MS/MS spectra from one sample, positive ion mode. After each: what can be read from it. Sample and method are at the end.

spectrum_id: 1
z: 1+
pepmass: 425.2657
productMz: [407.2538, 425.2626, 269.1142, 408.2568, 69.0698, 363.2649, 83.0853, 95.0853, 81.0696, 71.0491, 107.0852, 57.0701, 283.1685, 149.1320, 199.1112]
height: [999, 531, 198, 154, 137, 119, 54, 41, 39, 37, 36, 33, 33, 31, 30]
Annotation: Ranked ion formulas (unconfirmed): C20H42O7P+, score 0.60; C25H38NaO4+, score 0.15. If right, neutral C20H41O7P, [M+H]+. If C20H42O7P+: main product ions: 407.2538 C20H40O6P+, 363.2649 C19H40O4P+, 269.1142 C10H22O6P+, 95.0853 C7H11+, 83.0853 C6H11+, 69.0698 C5H9+. RT = 7.4 min

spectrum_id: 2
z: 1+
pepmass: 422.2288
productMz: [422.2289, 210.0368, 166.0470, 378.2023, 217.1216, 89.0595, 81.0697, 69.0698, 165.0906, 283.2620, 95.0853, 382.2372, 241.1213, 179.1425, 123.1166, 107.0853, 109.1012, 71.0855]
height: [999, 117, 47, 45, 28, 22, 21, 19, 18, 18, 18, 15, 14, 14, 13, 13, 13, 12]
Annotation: Tentative composition C24H33NNaO4+. This scan alone may not settle the call. RT = 7.5 min.
Annotated peaks: 69.0698 = C5H9+ | 71.0855 = C5H11+ | 81.0697 = C6H9+ | 95.0853 = C7H11+ | 107.0853 = C8H11+ | 109.1012 = C8H13+ | 123.1166 = C9H15+ | 165.0906 = C10H13O2+ | 166.0470 = C6H9NNaO3+ | 179.1425 = C12H19O+ | 217.1216 = C14H17O2+ | 241.1213 = C16H17O2+ | 378.2023 = C22H29NNaO3+ loss of C2H4O | 382.2372 = C24H32NO3+ loss of HNaO | 422.2289 = precursor

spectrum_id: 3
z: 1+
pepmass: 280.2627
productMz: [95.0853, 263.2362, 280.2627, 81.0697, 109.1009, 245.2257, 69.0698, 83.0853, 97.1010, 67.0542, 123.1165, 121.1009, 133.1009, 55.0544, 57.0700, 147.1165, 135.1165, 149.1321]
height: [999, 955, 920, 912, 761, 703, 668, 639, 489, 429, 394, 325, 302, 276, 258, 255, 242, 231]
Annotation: A weak lead: FA 18:2 amide, C18H33NO, [M+H]+. RT = 7.5 min.
Annotated peaks: 55.0544 = C4H7+ | 57.0700 = C4H9+ | 67.0542 = C5H7+ | 69.0698 = C5H9+ | 81.0697 = C6H9+ | 83.0853 = C6H11+ | 95.0853 = C7H11+ | 97.1010 = C7H13+ | 109.1009 = C8H13+ | 123.1165 = C9H15+ | 133.1009 = C10H13+ | 135.1165 = C10H15+ | 147.1165 = C11H15+ | 149.1321 = C11H17+ | 245.2257 = C18H29+ loss of H2O + NH3 | 263.2362 = C18H31O+ loss of NH3 | 280.2627 = precursor

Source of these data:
Species: Alternaria
Mass spectrometer: Q Exactive
Study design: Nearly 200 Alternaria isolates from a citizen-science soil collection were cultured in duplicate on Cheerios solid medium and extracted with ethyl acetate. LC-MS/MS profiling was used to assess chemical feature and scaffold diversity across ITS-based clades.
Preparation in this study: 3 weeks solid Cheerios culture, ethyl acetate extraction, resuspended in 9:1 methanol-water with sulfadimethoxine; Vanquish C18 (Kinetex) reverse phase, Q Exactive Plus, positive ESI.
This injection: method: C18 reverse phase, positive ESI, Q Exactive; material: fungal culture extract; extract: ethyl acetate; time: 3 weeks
Study: Chemical and Genetic Fungal Diversity
Keywords: LCMS, ALTERNARIA
Accession: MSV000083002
